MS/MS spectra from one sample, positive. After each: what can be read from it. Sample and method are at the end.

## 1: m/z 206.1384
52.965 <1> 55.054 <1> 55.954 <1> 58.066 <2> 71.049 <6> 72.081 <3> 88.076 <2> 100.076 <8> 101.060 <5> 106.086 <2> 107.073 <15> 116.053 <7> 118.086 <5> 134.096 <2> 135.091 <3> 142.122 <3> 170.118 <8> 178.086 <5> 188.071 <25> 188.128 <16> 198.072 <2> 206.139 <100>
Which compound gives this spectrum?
Likely formula C9H19NO4 ([M+H]+, ion C9H20NO4+). RT 162 s.
Peak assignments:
206.139: C9H20NO4+ (precursor)
188.128: C9H18NO3+
170.118: C9H16NO2+
142.122: C8H16NO+
134.096: C9H12N+
118.086: C5H12NO2+
107.073: C7H9N+•
106.086: C4H12NO2+
101.060: C5H9O2+
100.076: C5H10NO+
88.076: C4H10NO+
72.081: C4H10N+
71.049: C4H7O+
58.066: C3H8N+
55.054: C4H7+
Candidates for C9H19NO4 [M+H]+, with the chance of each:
5-[(1,3-dihydroxy-2-methylpropan-2-yl)amino]pentanoic acid, CC(CO)(CO)NCCCCC(=O)O 0.21
something else 0.79

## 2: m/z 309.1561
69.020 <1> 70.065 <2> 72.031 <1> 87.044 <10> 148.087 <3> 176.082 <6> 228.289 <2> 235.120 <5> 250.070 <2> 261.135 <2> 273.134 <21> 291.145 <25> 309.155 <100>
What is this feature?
Best ion formula, uncertain: C14H21N4O4+. RT 165 s.
Peak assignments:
309.155: C14H21N4O4+ (precursor)
291.145: C14H19N4O3+
273.134: C14H17N4O2+
261.135: C13H17N4O2+
235.120: C11H15N4O2+
176.082: C9H10N3O+
148.087: C8H10N3+
87.044: C4H7O2+
70.065: C4H8N+
Candidates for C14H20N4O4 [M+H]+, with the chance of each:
2,5-bis(2-hydroxyethylamino)-3,6-diaziridinylbenzoquinone, O=C1C(NCCO)=C(N2CC2)C(=O)C(NCCO)=C1N1CC1 0.14
something else 0.86

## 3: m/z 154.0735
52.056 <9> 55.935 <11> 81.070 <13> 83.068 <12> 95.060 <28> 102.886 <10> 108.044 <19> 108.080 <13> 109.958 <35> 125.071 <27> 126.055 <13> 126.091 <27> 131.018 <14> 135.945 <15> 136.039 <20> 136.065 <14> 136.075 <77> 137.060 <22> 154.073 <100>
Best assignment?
By mass alone: 126.055 C6H8NO2+, 125.071 C6H9N2O+, 108.080 C7H10N+, 95.060 C5H7N2+, 81.070 C6H9+. RT 165 s.

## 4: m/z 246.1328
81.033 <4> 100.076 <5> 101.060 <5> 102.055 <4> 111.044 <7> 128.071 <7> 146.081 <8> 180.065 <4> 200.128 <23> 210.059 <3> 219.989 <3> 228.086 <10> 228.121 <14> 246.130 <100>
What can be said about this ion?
Mass differences fit H2O to 228.121, CH2O2 to 200.128, C6H10O4 to 100.076. By mass alone: 146.081 C6H12NO3+, 128.071 C6H10NO2+, 111.044 C6H7O2+, 102.055 C4H8NO2+, 101.060 C5H9O2+, 100.076 C5H10NO+, 81.033 C5H5O+. RT 165 s.

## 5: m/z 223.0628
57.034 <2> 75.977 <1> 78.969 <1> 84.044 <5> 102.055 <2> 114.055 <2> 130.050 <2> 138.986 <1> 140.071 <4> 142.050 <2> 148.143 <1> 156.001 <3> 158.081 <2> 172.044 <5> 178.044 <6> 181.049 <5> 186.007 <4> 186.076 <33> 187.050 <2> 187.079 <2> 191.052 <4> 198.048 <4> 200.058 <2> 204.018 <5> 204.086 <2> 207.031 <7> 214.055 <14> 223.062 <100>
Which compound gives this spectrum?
Reads as metal adduct ion. This scan alone may not settle the call. RT 174 s.

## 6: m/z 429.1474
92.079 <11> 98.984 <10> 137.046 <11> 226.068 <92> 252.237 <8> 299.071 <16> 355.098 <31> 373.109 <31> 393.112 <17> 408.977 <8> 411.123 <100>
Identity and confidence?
Mass differences fit C8H13NO5 to 226.068. By mass alone: 137.046 C5H5N4O+. RT 175 s.

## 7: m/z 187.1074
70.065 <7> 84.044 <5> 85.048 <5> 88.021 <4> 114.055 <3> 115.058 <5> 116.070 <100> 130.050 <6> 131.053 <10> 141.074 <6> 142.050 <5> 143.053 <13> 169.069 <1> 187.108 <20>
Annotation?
[M+H]+ of C8H14N2O3; probably Alanyl-proline, CC(N)C(=O)N1CCCC1C(=O)O or a near isomer. Class: Carboxylic acids and derivatives. RT 175 s.
Peak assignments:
187.108: C8H15N2O3+ (precursor)
142.050: C6H8NO3+
130.050: C5H8NO3+
116.070: C5H10NO2+
84.044: C4H6NO+
70.065: C4H8N+
Candidates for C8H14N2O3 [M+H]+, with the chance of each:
Alanyl-proline, CC(N)C(=O)N1CCCC1C(=O)O 0.71
something else 0.29

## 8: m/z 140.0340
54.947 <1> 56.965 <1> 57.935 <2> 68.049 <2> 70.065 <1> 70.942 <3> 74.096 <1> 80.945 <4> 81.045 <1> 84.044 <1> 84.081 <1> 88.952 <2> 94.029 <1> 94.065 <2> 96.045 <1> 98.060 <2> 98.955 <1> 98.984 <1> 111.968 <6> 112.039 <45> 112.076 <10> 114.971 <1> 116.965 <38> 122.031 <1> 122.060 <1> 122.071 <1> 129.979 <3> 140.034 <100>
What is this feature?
Best ion formula, uncertain: C6H6NO3+. RT 179 s.

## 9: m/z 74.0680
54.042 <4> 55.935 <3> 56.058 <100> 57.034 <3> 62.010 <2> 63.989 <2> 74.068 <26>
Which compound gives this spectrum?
Ion formula C4H9O+; adduct and structure open. What was isolated is the M+1 isotope of that ion. RT 180 s.

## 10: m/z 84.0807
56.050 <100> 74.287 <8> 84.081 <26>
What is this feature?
Likely formula C5H9N ([M+H]+, ion C5H10N+). This scan alone may not settle the call. RT 183 s.
Peak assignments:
84.081: C5H10N+ (precursor)
56.050: C3H6N+
Candidates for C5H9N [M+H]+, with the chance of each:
Pentanenitrile, CCCCC#N 0.31
2-Methylbutyronitrile, CCC(C)C#N 0.05
1-methyl-1-azaspiro[2.2]pentane, CN1CC12CC2 0.03
something else 0.61

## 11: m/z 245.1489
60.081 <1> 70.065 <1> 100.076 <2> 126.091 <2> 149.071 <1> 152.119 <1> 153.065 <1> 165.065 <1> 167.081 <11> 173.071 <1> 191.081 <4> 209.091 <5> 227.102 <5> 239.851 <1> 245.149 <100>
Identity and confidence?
Best ion formula, uncertain: C11H21N2O4+. This ion alone may not settle the call. RT 184 s.
Peak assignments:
245.149: C11H21N2O4+ (precursor)
167.081: C8H11N2O2+
165.065: C8H9N2O2+
149.071: C8H9N2O+
126.091: C7H12NO+
100.076: C5H10NO+
70.065: C4H8N+
60.081: C3H10N+

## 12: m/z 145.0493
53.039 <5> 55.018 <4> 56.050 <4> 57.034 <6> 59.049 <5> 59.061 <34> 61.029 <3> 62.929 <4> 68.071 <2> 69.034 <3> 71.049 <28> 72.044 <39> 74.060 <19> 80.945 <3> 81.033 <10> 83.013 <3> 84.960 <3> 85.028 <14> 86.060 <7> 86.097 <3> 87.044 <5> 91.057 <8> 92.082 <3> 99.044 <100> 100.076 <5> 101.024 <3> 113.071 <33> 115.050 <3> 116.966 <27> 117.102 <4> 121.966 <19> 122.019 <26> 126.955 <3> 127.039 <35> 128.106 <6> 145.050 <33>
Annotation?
Ion formula C6H9O4+; adduct and structure open. RT 186 s.

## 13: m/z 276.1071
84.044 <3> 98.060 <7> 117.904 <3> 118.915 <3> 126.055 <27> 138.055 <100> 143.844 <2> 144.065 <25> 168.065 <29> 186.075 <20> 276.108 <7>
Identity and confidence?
Tentatively N-Acetylmuramic Acid, CC(=O)NC1C(O)OC(CO)C(O)C1OC(C)C(=O)O (C11H19NO8, [M+H-H2O]+). Class: Organooxygen compounds. RT 192 s.
Peak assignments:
276.108: C11H18NO7+ (precursor)
186.075: C8H12NO4+
168.065: C8H10NO3+
144.065: C6H10NO3+
138.055: C7H8NO2+
126.055: C6H8NO2+
98.060: C5H8NO+
Candidates, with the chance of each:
N-Acetylmuramic Acid, CC(=O)NC1C(O)OC(CO)C(O)C1OC(C)C(=O)O as [M+H-H2O]+ 0.67
CC(O)=NC1C2OCC(O2)C(O)C1OC(C)C(=O)O as [M+H]+ 0.13
something else 0.20

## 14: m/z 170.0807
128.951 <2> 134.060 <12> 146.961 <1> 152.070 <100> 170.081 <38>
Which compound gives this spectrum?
Tentatively pyridoxine, Cc1ncc(CO)c(CO)c1O (C8H11NO3, [M+H]+). Class: Pyridines and derivatives. RT 192 s.
Peak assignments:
170.081: C8H12NO3+ (precursor)
152.070: C8H10NO2+
134.060: C8H8NO+
Candidates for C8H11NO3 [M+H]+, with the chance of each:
pyridoxine, Cc1ncc(CO)c(CO)c1O 0.51
something else 0.49

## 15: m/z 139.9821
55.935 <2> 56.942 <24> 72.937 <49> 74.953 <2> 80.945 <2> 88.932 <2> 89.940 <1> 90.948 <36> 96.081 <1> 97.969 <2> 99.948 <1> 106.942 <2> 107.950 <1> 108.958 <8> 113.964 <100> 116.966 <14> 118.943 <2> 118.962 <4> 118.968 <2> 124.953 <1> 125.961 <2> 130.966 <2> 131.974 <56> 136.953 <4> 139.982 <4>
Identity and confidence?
Reads as inorganic or metal-containing ion. RT 193 s.

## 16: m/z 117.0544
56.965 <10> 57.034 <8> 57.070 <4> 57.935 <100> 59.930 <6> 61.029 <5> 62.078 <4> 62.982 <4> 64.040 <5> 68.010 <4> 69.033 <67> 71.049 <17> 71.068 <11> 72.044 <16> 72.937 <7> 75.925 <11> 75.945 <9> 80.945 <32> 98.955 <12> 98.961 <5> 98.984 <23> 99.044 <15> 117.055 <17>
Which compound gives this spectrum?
Likely formula C5H8O3 ([M+H]+, ion C5H9O3+). RT 197 s.

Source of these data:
Species: Homo sapiens
Sample: treatment: omnivore diet; material: stool; method: LC-MS/MS positive, data-dependent MS2 setting IE0; extract: lyophilized
Project: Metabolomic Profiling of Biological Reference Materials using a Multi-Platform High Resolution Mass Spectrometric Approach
